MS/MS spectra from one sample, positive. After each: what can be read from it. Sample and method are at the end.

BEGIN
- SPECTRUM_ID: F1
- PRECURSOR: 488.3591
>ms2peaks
121.066 0.249 C8H9O+
133.086 0.118
147.080 0.082 C10H11O+
165.091 0.104 C10H13O2+
177.113 0.080
233.190 0.201 C16H25O+ (piece *CCOc1ccc(C(C)(C)CC(C)(C)C)cc1)
277.216 0.128
321.242 0.049
359.206 0.613 C18H31O7+ (piece *c1ccc(OCCOCCOCCOCCOCCOCCO)cc1)
360.208 0.140
471.332 1.000 C26H47O7+ (NH3 lost)
472.335 0.280
473.336 0.044
488.358 0.558 C26H50NO7+ (precursor)
END
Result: Likely CC(C)(C)CC(C)(C)c1ccc(OCCOCCOCCOCCOCCOCCO)cc1 (C26H46O7, [M+NH4]+). Class: Benzene and substituted derivatives. Estimated probability 0.76. Retention 331 s.
Structure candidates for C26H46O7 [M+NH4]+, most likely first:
  CC(C)(C)CC(C)(C)c1ccc(OCCOCCOCCOCCOCCOCCO)cc1: 0.76
  something else: 0.24

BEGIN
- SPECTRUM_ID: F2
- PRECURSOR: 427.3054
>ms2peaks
121.065 0.189 C8H9O+
133.086 0.157
147.080 0.054 C10H11O+
150.069 0.040
165.090 0.188 C10H13O2+
177.112 0.090
209.117 0.107 C12H17O3+
233.190 0.112 C16H25O+ (piece *CCOc1ccc(C(C)(C)CC(C)(C)C)cc1)
277.215 0.142
315.181 1.000 C16H27O6+ (piece *c1ccc(OCCOCCOCCOCCOCCO)cc1)
316.184 0.195
427.306 0.188 C24H43O6+ (precursor)
END
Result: Likely CC(C)(C)CC(C)(C)c1ccc(OCCOCCOCCOCCOCCO)cc1 (C24H42O6, [M+H]+). Class: Benzene and substituted derivatives. Estimated probability 0.72. Retention 331 s.
Structure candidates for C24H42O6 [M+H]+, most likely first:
  CC(C)(C)CC(C)(C)c1ccc(OCCOCCOCCOCCOCCO)cc1: 0.72
  something else: 0.28

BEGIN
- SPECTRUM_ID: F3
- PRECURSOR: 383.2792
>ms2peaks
121.064 0.206
133.086 0.074
147.081 0.055 C10H11O+
165.090 0.204 C10H13O2+
177.113 0.063
183.099 0.052
209.117 0.059 C12H17O3+ (C10H22O2 lost)
233.189 0.085 C16H25O+ (C6H14O4 lost)
253.142 0.046
271.154 1.000 C14H23O5+ (C8H16 lost)
272.157 0.107
277.217 0.064 C18H29O2+ (C4H10O3 lost)
381.213 0.231
383.279 0.066 C22H39O5+ (precursor)
END
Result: Tentatively Triton X-45(n=4), CC(C)(C)CC(C)(C)c1ccc(OCCOCCOCCOCCO)cc1 (C22H38O5, [M+H]+). Class: Benzene and substituted derivatives. This scan alone may not settle the call. Estimated probability 0.64. Retention 333 s.
Structure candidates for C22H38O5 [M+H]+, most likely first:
  Triton X-45(n=4), CC(C)(C)CC(C)(C)c1ccc(OCCOCCOCCOCCO)cc1: 0.64
  CCCCCC(C)(C)c1ccc(OCCOCCOCCOCCO)cc1: 0.03
  something else: 0.33

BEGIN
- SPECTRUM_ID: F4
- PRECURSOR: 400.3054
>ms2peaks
121.065 0.114 C8H9O+
133.086 0.089
165.089 0.136
177.109 0.072
209.118 0.072 C12H17O3+ (C10H25NO2 lost)
233.186 0.044
252.137 0.052
271.154 1.000 C14H23O5+ (C8H19N lost)
272.157 0.156
296.290 0.068
297.298 0.051
383.278 0.438 C22H39O5+ (NH3 lost)
384.284 0.104
400.307 0.052 C22H42NO5+ (precursor)
END
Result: Best ion formula, uncertain: C22H42NO5+. Another ion of the same compound would help confirm this. Estimated probability 0.84. Retention 334 s.

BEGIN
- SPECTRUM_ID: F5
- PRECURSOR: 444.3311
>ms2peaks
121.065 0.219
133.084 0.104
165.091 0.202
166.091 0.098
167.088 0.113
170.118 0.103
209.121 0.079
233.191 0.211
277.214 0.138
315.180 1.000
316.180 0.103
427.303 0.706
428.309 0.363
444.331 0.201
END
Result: Fragments with one fitting formula: 170.118 C9H16NO2+, 121.065 C8H9O+. No confident formula. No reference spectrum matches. Retention 338 s.

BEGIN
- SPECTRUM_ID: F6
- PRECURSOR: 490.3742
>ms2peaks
104.107 0.437 C5H14NO+
105.110 0.045
121.064 0.025 C8H9O+
132.102 0.157 C6H14NO2+
171.063 0.031
233.188 0.032
277.214 0.027
359.205 0.090
360.207 0.028
471.332 0.156
472.332 0.047
473.343 0.037
488.360 0.057
490.374 1.000 C26H52NO7+ (precursor)
END
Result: [M+H]+ of C26H51NO7; probably LDGCC 16:0, CCCCCCCCCCCCCCCC(=O)OCC(O)COC(OCC[N+](C)(C)C)C(=O)[O-] or a near isomer. Estimated probability 0.84. Retention 340 s.
Structure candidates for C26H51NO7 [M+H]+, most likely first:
  LDGCC 16:0, CCCCCCCCCCCCCCCC(=O)OCC(O)COC(OCC[N+](C)(C)C)C(=O)[O-]: 0.35
  something else: 0.65

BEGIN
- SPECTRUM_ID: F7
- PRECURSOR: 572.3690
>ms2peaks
104.106 0.251 C5H14NO+
121.064 0.231
124.999 0.118
133.086 0.144
184.073 1.000
185.076 0.186
233.189 0.197 C16H25O+
277.216 0.142 C18H29O2+
380.315 0.233
447.256 0.146
555.432 0.156
559.381 0.504
570.356 0.420
572.369 0.893 C28H56NNaO7P+ (precursor)
END
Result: Best ion formula, uncertain: C28H56NNaO7P+. Estimated probability 0.58. Retention 343 s.

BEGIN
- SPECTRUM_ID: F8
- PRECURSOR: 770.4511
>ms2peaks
154.121 0.612
184.074 0.130
186.148 0.341
188.052 0.485
205.080 0.138 C11H13N2S+
260.162 0.254
292.186 0.253 C12H26N3O5+
464.236 0.236 C27H34N3O2S+
496.260 0.311 C23H38N5O5S+
497.259 0.126
738.426 0.403 C40H60N5O6S+ (CH4O lost)
739.433 0.240 C40H61N5O6S+•
766.422 0.222
770.455 1.000 C41H64N5O7S+ (precursor)
END
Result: Best ion formula, uncertain: C41H64N5O7S+. Estimated probability 0.64. Retention 356 s.

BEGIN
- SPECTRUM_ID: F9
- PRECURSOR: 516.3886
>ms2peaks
104.107 0.481 C5H14NO+
105.071 0.076
132.100 0.089
133.092 0.071
175.132 0.075 C9H19O3+
221.138 0.048
514.371 0.048
516.389 1.000 C28H54NO7+ (precursor)
END
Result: [M+H]+ of C28H53NO7; probably LDGCC 18:1, CCCCCCCCC=CCCCCCCCC(=O)OCC(O)COC(OCC[N+](C)(C)C)C(=O)[O-] or a near isomer. Estimated probability 0.74. Retention 356 s.
Structure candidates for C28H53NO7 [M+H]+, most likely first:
  LDGCC 18:1, CCCCCCCCC=CCCCCCCCC(=O)OCC(O)COC(OCC[N+](C)(C)C)C(=O)[O-]: 0.49
  something else: 0.51

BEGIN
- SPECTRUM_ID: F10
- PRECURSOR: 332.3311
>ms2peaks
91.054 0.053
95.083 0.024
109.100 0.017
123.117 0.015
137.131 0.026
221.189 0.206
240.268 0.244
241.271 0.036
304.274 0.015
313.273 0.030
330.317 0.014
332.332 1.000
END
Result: [M]+ of C23H42N; a weak lead is Benzyl-dimethyl-tetradecylammonium, CCCCCCCCCCCCCC[N+](C)(C)Cc1ccccc1 or something close to it. Retention 373 s.

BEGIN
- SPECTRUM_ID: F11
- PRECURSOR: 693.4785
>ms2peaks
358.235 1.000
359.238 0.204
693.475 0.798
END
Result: Best ion formula, uncertain: C34H70NaO12+. Another ion of the same compound would help confirm this. Estimated probability 0.69. Retention 374 s.

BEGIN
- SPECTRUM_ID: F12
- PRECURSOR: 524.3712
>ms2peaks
105.066 0.046
125.000 0.054 C2H6O4P+
184.073 1.000 C5H15NO4P+
435.306 0.083
522.378 0.201
524.373 0.313 C26H55NO7P+ (precursor)
END
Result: Ion formula C26H55NO7P+; adduct and structure open. Class: Glycerophospholipids. This scan alone may not settle the call. Estimated probability 0.98. Retention 374 s.

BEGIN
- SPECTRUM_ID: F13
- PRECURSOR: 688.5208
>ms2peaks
133.085 0.300 C6H13O3+
184.073 0.110 C9H12O4+•
211.133 0.076 C12H19O3+
221.137 0.075 C10H21O5+
229.143 0.206 C12H21O4+
344.281 0.094 C19H38NO4+
358.237 0.074 C22H32NO3+
503.307 0.448 C22H47O12+ (C12H27N lost)
522.181 0.078
523.185 0.090
644.207 0.096
663.220 0.080
686.451 0.080
688.520 1.000 C34H74NO12+ (precursor)
END
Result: Best ion formula, uncertain: C34H74NO12+. Estimated probability 0.75. Retention 375 s.

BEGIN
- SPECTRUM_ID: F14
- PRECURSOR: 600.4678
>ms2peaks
133.086 0.207 C6H13O3+
177.112 0.229 C8H17O4+
221.138 0.176 C10H21O5+
346.190 0.090
364.193 0.088
380.313 0.088
415.253 0.869 C18H39O10+ (C12H27N lost)
416.255 0.172
417.252 0.109
439.390 0.104
499.209 0.172
583.438 0.093
584.448 0.162
600.468 1.000 C30H66NO10+ (precursor)
END
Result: [M+NH4]+ of C30H62O10; a weak lead is Polidocanol, CCCCCCCCCCCCOCCOCCOCCOCCOCCOCCOCCOCCOCCO or something close to it. Class: Organooxygen compounds. Estimated probability 0.58. Retention 379 s.
Structure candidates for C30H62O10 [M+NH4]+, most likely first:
  Polidocanol, CCCCCCCCCCCCOCCOCCOCCOCCOCCOCCOCCOCCOCCO: 0.58
  CCCCCCCCCCCCC(O)COCCOCCOCCOCCOCCOCCOCCOCCO: 0.03
  something else: 0.39

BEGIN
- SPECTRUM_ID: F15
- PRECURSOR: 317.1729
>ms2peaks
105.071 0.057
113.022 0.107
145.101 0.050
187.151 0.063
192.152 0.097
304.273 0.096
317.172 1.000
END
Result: Best ion formula, uncertain: C17H26NaO4+. Retention 382 s.

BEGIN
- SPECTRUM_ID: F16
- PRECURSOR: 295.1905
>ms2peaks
107.085 0.110 C8H11+ (C9H16O4 lost)
131.085 0.094 C10H11+ (C7H16O4 lost)
135.082 0.102
135.117 0.133 C10H15+ (C7H12O4 lost)
145.102 0.128 C11H13+ (C6H14O4 lost)
149.133 0.081 C11H17+ (C6H10O4 lost)
177.164 0.404 C13H21+ (C4H6O4 lost)
183.135 0.179
187.148 0.188 C14H19+ (C3H8O4 lost)
205.158 1.000 C14H21O+ (C3H6O3 lost)
206.159 0.154
219.206 0.092
251.234 0.116
295.191 0.091 C17H27O4+ (precursor)
END
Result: Best ion formula, uncertain: C17H27O4+. Another ion of the same compound would help confirm this. Estimated probability 0.73. Retention 384 s.

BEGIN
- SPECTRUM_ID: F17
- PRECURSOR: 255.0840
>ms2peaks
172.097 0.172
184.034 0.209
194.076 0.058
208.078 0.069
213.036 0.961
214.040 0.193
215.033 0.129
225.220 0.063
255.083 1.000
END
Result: Likely 2-Isopropylthioxanthone, CC(C)c1ccc2sc3ccccc3c(=O)c2c1 (C16H14OS, [M+H]+). Retention 389 s.

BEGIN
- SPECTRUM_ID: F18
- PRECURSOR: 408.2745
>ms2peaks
95.085 0.089 C7H11+
97.100 0.043
109.100 0.107
137.130 0.051
188.092 0.171 C8H14NO4+
193.195 0.075 C14H25+
203.179 0.065 C15H23+
221.189 1.000 C15H25O+ (C8H13NO4 lost)
222.192 0.188
290.246 0.142
318.243 0.074 C20H32NO2+ (C3H6O3 lost)
408.274 0.762 C23H38NO5+ (precursor)
END
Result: Best ion formula, uncertain: C23H38NO5+. Estimated probability 0.51. Retention 398 s.

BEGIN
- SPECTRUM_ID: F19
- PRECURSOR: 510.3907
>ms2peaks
104.107 0.320 C5H14NO+
105.111 0.075
125.000 0.166 C2H6O4P+
145.102 0.039 C11H13+
166.063 0.043 C5H13NO3P+
181.027 0.044 C5H10O5P+
184.072 0.456 C5H15NO4P+
186.077 0.058
251.063 0.065
303.103 0.041
358.231 0.045
430.258 0.179
431.263 0.039
510.391 1.000 C26H57NO6P+ (precursor)
END
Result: Likely the lipid LPC O-18:0 (C26H56NO6P, [M+H]+). Estimated probability 0.72. Retention 403 s.

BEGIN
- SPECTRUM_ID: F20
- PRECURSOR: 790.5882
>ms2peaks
131.071 0.026
133.086 0.186 C6H13O3+
177.112 0.070 C8H17O4+
221.138 0.033 C10H21O5+
309.190 0.034 C14H29O7+
380.314 0.044
539.284 0.023
591.360 0.169 C26H55O14+ (C13H29N lost)
592.358 0.033
773.565 0.043 C39H81O14+ (NH3 lost)
787.409 0.030
787.580 0.025
788.579 0.039
790.588 1.000 C39H84NO14+ (precursor)
END
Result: Best ion formula, uncertain: C39H84NO14+. The call may need more than this one scan. Estimated probability 0.61. Retention 408 s.
Structure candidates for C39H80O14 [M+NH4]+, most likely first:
  CCCCCCCCCCCCCOCCOCCOCCOCCOCCOCCOCCOCCOCCOCCOCCOCCOCCO: 0.22
  CC(C)CCCCCCCCCCOCCOCCOCCOCCOCCOCCOCCOCCOCCOCCOCCOCCOCCO: 0.03
  something else: 0.75

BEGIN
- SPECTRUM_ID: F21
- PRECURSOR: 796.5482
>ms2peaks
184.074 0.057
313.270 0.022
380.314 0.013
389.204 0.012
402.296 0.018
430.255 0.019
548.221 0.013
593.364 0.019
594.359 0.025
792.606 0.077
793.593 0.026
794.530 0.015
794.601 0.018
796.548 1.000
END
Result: Best ion formula, uncertain: C44H79NO9P+. Retention 409 s.

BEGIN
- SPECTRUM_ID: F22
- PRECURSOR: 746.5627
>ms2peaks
133.087 0.156 C6H13O3+
175.101 0.028
177.113 0.079
184.077 0.027
222.140 0.031 C17H18+•
265.162 0.024
309.203 0.031
547.331 0.243 C24H51O13+ (C13H29N lost)
548.336 0.046
729.537 0.044 C37H77O13+ (NH3 lost)
730.534 0.030 C36H76NO13+ (CH4 lost)
743.386 0.038
744.385 0.066
746.561 1.000 C37H80NO13+ (precursor)
END
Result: Best ion formula, uncertain: C37H80NO13+. This scan alone may not settle the call. Estimated probability 0.70. Retention 409 s.
Structure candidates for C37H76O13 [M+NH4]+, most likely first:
  CCCCCCCCCCCCCOCCOCCOCCOCCOCCOCCOCCOCCOCCOCCOCCOCCO: 0.07
  CC(C)CCCCCCCCCCOCCOCCOCCOCCOCCOCCOCCOCCOCCOCCOCCOCCO: 0.03
  something else: 0.90

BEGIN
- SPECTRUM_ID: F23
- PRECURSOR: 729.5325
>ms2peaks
131.069 0.048 C6H11O3+
133.085 0.301 C6H13O3+
177.113 0.164 C8H17O4+
178.112 0.060
221.137 0.100
265.164 0.083 C12H25O6+
397.240 0.058
430.255 0.135
503.303 0.095
547.332 1.000 C24H51O13+ (C13H26 lost)
548.335 0.274
564.093 0.055
655.208 0.048
729.534 0.070 C37H77O13+ (precursor)
END
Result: Best ion formula, uncertain: C37H77O13+. Another ion of the same compound would help confirm this. Estimated probability 0.60. Retention 410 s.

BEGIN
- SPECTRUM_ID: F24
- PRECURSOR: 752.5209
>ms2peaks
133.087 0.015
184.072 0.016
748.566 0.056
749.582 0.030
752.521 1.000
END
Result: Best ion formula, uncertain: C40H76NNaO8P+. This scan alone may not settle the call. Retention 411 s.

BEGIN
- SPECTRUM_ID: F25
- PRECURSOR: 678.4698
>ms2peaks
147.049 0.104
184.074 1.000 C5H15NO4P+
185.078 0.063
186.077 0.089
225.098 0.052
380.318 0.049
431.257 0.049 C22H40O6P+
497.276 0.044
588.157 0.046
676.507 0.105
678.469 0.546 C35H69NO9P+ (precursor)
END
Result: A weak lead: PC 27:1;O, C35H68NO9P, [M+H]+. Estimated probability 0.68. Retention 411 s.

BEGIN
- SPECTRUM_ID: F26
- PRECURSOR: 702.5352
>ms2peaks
105.069 0.038
133.086 0.182 C6H13O3+
173.131 0.043
177.113 0.105 C8H17O4+
184.076 0.090 C12H10NO+
430.253 0.087
459.284 0.049
503.305 0.381 C22H47O12+ (C13H29N lost)
504.312 0.164
505.317 0.040
685.514 0.060
699.358 0.104
700.440 0.076
702.536 1.000 C35H76NO12+ (precursor)
END
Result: Best ion formula, uncertain: C35H76NO12+. This scan alone may not settle the call. Estimated probability 0.86. Retention 411 s.

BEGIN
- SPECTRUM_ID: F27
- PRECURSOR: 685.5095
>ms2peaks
133.086 0.172 C6H13O3+
177.112 0.170 C8H17O4+
221.136 0.099
265.166 0.062 C12H25O6+
503.306 1.000 C22H47O12+ (C13H26 lost)
504.310 0.262
505.310 0.080
685.505 0.045
END
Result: Best ion formula, uncertain: C35H73O12+. Another ion of the same compound would help confirm this. Estimated probability 0.90. Retention 413 s.

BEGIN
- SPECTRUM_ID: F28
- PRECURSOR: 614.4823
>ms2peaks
105.069 0.098 C8H9+
106.071 0.074
133.087 0.186 C6H13O3+
177.111 0.192
221.138 0.093 C10H21O5+
309.201 0.040
415.253 0.818 C18H39O10+ (C13H29N lost)
416.255 0.282
417.259 0.061
442.357 0.041
597.459 0.113 C31H65O10+ (NH3 lost)
598.460 0.059
612.302 0.062
614.481 1.000 C31H68NO10+ (precursor)
END
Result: C31H68NO10+; most likely C31H64O10 as [M+NH4]+. No structure assigned. This scan alone may not settle the call. Estimated probability 0.79. Retention 416 s.
Structure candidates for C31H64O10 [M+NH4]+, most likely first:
  CCCCCCCCCCCCCOCCOCCOCCOCCOCCOCCOCCOCCOCCO: 0.04
  CCCCCCCC(CCCCC)OCCOCCOCCOCCOCCOCCOCCOCCOCCO: 0.04
  CCCCCCCCCCCC(C)OCCOCCOCCOCCOCCOCCOCCOCCOCCO (in silico): 0.03
  something else: 0.89

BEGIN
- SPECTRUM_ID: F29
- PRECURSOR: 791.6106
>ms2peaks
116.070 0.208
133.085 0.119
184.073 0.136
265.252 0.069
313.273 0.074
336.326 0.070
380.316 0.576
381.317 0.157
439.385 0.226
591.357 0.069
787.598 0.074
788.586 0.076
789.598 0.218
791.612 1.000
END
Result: Fragments with one fitting formula: 116.070 C5H10NO2+. No confident formula. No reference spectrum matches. Retention 419 s.

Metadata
Sample origin: Cyanobacteria
Mass spectrometer: maXis
Study: Cyanobacteria Plate 32 33 34
Keywords: cyanobacterial extracts
MassIVE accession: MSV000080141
